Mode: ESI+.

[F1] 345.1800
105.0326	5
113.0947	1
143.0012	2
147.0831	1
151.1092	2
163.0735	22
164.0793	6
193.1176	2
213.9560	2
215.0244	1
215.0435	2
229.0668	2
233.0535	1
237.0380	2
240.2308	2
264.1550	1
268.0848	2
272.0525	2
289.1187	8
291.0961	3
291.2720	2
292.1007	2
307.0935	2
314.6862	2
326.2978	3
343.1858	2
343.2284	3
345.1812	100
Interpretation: Best ion formula, uncertain: C19H25N2O4+. (p = 0.59). Observed at 4.4 min.
Fragment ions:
  105.0326 = C7H5O+
  113.0947 = C7H13O+
  163.0735 = C10H11O2+ (loss of C9H14N2O2)
  193.1176 = C7H17N2O4+ (loss of C12H8)
  215.0435 = C11H7N2O3+ (loss of C8H18O)
  233.0535 = C11H9N2O4+ (loss of C8H16)
  289.1187 = C15H17N2O4+ (loss of C4H8)
  345.1812 = C19H25N2O4+ (precursor)

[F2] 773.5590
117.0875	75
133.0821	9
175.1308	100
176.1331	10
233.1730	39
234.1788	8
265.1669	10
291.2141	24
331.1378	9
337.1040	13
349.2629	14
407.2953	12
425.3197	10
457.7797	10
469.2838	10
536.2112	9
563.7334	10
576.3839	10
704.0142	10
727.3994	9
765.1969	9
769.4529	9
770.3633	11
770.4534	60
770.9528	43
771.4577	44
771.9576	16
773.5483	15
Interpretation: Best ion formula, uncertain: C39H81O14+. Much of the strong signal is not assigned to this ion. Observed at 4.5 min.

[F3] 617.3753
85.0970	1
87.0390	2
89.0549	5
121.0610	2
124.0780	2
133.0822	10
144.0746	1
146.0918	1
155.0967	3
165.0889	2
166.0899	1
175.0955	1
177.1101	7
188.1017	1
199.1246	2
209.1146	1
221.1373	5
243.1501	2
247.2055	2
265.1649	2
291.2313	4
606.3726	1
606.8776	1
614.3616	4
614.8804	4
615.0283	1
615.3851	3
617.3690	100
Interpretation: Best ion formula, uncertain: C28H57O14+. This scan alone may not settle the call. Observed at 4.7 min.

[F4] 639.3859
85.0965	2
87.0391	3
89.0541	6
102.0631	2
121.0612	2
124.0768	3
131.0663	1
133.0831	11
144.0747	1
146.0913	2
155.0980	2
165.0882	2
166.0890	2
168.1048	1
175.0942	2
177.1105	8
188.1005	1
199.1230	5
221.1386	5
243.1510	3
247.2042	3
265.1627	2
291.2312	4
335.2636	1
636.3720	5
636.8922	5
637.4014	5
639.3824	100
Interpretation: Low-mass fragments fit 144.0747 C5H10N3O2+, 124.0768 C7H10NO+. No confident formula. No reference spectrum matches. Observed at 4.7 min.

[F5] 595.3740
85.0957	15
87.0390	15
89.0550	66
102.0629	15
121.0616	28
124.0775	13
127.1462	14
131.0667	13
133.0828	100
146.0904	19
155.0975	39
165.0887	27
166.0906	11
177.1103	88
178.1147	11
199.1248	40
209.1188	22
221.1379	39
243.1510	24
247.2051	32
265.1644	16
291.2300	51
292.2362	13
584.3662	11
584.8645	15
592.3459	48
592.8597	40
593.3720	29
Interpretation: Ion C31H56NaO9+, likely [M+Na]+ of C31H56O9; structure open. Observed at 4.7 min.

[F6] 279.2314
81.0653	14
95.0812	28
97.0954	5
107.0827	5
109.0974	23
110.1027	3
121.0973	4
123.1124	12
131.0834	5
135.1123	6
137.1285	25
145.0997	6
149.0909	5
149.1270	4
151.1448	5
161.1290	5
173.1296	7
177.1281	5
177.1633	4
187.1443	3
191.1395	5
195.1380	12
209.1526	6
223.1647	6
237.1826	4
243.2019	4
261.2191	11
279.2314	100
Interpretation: Ion formula C18H31O2+; adduct and structure open. This scan alone may not settle the call. Observed at 4.5 min.

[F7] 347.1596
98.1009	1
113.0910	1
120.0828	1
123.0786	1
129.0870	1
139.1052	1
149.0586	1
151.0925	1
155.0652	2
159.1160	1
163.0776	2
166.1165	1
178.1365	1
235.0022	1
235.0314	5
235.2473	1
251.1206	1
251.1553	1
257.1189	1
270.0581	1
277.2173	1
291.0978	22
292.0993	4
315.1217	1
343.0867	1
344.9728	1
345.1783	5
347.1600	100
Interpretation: Best ion formula, uncertain: C14H29NaO6P+. This scan alone may not settle the call. (p = 0.79). Observed at 4.4 min.
Fragment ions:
  149.0586 = C9H9O2+ (loss of C5H20NaO4P)
  159.1160 = C12H15+ (loss of C2H14NaO6P)
  235.0314 = C6H13NaO6P+ (loss of C8H16)
  291.0978 = C10H21NaO6P+ (loss of C4H8)
  347.1600 = C14H29NaO6P+ (precursor)

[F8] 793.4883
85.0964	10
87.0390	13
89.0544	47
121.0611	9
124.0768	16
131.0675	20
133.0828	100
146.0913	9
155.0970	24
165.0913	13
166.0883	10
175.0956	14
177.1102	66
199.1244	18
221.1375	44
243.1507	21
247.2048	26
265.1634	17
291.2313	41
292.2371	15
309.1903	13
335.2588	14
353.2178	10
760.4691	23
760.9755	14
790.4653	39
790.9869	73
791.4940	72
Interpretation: Low-mass fragments fit 124.0768 C7H10NO+. No confident formula. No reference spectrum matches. Observed at 4.6 min.

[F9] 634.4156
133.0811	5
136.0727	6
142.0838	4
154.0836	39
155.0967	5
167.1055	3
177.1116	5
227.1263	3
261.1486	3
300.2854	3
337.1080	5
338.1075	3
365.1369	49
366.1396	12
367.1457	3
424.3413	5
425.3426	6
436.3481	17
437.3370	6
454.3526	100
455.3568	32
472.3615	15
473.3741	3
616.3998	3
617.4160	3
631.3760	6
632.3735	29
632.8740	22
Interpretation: Losses from the precursor: C6H10O5 to 472.3615, C6H12O6 to 454.3526. No confident formula. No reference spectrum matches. Observed at 4.5 min.

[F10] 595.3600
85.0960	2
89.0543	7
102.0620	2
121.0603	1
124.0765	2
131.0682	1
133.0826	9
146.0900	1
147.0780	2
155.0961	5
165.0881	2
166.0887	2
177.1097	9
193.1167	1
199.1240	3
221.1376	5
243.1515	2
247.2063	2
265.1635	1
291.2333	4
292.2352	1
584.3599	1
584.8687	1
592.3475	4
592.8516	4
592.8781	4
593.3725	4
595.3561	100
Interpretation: Low-mass fragments fit 146.0900 C5H12N3O2+, 124.0765 C7H10NO+. No confident formula. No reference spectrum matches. Observed at 4.7 min.

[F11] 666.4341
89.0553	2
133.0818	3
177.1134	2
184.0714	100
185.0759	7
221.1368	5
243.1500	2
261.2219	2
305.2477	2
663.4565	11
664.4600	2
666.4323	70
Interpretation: Likely the lipid PC 25:1;O2 (C33H64NO10P, [M+H]+). (p = 0.80). Observed at 4.7 min.
Fragment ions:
  184.0714 = C5H15NO4P+
  221.1368 = C10H21O5+
  666.4323 = C33H65NO10P+ (precursor)

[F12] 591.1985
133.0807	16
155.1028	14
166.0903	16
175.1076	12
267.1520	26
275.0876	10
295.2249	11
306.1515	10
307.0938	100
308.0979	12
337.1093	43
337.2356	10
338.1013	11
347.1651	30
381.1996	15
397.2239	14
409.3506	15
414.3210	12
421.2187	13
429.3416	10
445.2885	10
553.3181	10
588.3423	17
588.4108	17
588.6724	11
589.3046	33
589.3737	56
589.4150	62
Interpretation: Ion formula C34H32NaO8+; adduct and structure open. This scan alone may not settle the call. Observed at 4.4 min.

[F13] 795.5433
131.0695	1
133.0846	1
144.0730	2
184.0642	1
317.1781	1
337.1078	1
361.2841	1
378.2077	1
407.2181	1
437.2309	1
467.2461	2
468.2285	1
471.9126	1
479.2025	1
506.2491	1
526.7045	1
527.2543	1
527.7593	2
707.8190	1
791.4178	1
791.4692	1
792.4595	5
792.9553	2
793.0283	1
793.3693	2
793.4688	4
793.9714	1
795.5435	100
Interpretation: Ion formula C39H80NaO14+; adduct and structure open. This ion alone may not settle the call. Observed at 4.5 min.

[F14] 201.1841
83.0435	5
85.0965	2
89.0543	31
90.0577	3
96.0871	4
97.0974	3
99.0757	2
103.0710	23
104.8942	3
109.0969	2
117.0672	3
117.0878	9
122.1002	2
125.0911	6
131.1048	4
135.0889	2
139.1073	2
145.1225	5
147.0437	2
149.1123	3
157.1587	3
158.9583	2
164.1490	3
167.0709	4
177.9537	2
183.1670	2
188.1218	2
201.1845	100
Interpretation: Best ion formula, uncertain: C12H25O2+. Observed at 4.7 min.

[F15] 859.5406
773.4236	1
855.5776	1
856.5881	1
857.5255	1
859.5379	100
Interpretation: Best ion formula, uncertain: C43H80NaO15+. This scan alone may not settle the call. Observed at 4.7 min.

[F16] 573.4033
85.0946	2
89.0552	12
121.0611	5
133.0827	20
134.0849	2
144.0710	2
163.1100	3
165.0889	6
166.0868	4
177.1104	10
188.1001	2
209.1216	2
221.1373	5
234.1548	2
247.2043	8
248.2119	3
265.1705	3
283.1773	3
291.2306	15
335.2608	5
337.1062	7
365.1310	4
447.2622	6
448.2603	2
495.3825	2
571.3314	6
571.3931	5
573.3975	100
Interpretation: Best ion formula, uncertain: C31H57O9+. This scan alone may not settle the call. Observed at 4.8 min.

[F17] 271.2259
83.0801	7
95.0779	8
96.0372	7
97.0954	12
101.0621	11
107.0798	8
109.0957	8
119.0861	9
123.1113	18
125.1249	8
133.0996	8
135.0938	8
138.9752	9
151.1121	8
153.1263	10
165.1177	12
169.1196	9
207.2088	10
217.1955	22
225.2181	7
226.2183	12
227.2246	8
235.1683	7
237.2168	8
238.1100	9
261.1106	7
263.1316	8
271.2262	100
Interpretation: Best ion formula, uncertain: C16H31O3+. Observed at 4.5 min.

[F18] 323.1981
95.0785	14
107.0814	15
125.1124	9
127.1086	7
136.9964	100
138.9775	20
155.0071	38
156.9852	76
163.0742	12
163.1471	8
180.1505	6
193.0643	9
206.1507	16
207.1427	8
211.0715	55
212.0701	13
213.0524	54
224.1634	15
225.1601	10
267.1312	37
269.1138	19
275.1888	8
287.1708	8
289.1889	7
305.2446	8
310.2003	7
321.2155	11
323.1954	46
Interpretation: Best ion formula, uncertain: C15H32O5P+. This scan alone may not settle the call. Much of the strong signal is not assigned to this ion. Observed at 4.4 min.

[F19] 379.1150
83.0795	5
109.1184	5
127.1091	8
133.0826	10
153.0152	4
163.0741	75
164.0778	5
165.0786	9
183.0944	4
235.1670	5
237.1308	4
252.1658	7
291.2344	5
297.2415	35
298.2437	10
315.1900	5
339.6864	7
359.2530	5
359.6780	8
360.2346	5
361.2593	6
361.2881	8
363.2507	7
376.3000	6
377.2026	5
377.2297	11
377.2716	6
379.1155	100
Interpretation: Best ion formula, uncertain: C20H20NaO6+. Observed at 4.5 min.

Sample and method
Organism or sample type: Homo sapiens
Acquired on: maXis
Study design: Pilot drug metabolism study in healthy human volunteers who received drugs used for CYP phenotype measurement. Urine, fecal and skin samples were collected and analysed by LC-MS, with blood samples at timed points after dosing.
Clinical group: healthy
Material: skin
Project: DrugMetabolism
